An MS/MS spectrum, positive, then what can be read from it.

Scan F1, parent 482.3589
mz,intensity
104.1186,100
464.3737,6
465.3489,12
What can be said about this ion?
The ion is C24H53NO6P+. This scan alone may not settle the call. Much of the strong signal is not assigned to this ion. It comes off at 8.2 min.

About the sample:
Sample origin: Homo sapiens
Acquired on: LTQ Velos ETD
Sample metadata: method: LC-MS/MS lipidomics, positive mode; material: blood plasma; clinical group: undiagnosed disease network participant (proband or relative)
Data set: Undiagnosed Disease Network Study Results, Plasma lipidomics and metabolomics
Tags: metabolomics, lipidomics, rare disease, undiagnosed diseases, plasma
